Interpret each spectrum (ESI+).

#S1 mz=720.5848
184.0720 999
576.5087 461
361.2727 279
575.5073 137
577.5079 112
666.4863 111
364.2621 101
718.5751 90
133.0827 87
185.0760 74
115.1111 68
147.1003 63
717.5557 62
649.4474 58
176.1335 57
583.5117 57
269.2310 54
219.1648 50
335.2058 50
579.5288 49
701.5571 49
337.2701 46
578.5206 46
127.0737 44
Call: Tentatively the lipid PC O-32:0 (C40H82NO7P, [M+H]+). Observed at 525 s.
Peak assignments: 583.5117 C39H67O3+ | 576.5087 C33H71NO4P+ | 575.5073 C37H67O4+ | 361.2727 C23H37O3+ | 337.2701 C21H37O3+ | 147.1003 C7H15O3+ | 127.0737 C7H11O2+ | 115.1111 C7H15O+

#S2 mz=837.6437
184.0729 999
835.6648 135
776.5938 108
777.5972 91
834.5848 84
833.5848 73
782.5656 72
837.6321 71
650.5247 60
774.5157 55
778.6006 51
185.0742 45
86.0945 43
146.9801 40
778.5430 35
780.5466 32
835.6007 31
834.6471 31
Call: Ion formula probably C48H90N2O7P+. This ion alone may not settle the call. Observed at 539 s.
Peak assignments: 777.5972 C45H82N2O6P+ loss of C3H8O | 776.5938 C46H83NO6P+ loss of C2H7NO | 650.5247 C39H73NO4P+ | 86.0945 C5H12N+

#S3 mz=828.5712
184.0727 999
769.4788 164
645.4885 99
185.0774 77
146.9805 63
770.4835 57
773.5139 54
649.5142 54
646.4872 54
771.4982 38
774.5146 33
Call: Ion formula probably C45H83NO10P+. Observed at 550 s.

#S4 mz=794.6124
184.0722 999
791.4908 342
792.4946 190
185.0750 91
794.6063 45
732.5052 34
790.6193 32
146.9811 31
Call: Likely the lipid PC O-38:5 (C46H84NO7P, [M+H]+). Observed at 557 s.

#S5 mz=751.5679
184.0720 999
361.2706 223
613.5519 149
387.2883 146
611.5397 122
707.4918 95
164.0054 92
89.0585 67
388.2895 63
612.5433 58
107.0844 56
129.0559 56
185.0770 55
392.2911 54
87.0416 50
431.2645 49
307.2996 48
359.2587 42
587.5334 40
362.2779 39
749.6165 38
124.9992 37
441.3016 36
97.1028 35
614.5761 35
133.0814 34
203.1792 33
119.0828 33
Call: Ion formula probably C43H80N2O6P+. Observed at 573 s.
Peak assignments: 431.2645 C21H40N2O5P+ | 307.2996 C21H39O+ | 107.0844 C8H11+

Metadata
Organism: Homo sapiens
MS platform: maXis
Preparation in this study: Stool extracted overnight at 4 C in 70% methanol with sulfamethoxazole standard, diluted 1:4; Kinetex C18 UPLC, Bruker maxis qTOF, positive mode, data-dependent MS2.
Sample metadata: material: blood serum; clinical group: inflammatory bowel disease
Title: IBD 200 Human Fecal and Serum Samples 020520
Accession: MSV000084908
